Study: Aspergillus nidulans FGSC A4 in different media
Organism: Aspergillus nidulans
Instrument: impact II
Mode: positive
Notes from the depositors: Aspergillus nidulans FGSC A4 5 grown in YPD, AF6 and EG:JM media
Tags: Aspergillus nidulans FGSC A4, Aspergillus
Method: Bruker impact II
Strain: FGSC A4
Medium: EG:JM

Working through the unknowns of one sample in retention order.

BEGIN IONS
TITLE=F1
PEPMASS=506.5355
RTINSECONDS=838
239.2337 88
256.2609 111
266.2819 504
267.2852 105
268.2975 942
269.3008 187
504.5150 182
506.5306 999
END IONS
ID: Ion formula probably C34H68NO+.

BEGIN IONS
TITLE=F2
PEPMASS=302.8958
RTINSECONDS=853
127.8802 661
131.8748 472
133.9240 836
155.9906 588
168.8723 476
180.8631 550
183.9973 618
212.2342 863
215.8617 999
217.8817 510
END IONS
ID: Reads as inorganic or metal-containing ion.

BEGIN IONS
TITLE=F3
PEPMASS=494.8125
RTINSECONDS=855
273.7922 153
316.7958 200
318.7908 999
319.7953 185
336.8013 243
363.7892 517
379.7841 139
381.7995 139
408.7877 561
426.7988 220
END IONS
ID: Reads as inorganic or metal-containing ion.

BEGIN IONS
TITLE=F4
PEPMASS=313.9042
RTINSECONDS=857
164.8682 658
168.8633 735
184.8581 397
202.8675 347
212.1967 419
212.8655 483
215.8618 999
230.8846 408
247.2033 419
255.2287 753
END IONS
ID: Reads as inorganic or metal-containing ion. A better scan would help confirm this.

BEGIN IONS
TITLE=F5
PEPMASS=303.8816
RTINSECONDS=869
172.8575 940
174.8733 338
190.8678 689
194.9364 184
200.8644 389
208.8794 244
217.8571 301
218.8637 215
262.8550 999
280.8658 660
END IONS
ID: Reads as inorganic or metal-containing ion.

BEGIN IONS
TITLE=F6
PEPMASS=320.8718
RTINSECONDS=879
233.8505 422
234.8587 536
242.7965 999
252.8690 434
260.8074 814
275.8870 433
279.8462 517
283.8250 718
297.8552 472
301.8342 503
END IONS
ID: Reads as inorganic or metal-containing ion.

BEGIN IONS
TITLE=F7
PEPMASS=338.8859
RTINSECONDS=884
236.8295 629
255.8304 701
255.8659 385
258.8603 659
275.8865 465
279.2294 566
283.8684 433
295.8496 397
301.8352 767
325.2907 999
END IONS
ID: Reads as inorganic or metal-containing ion.
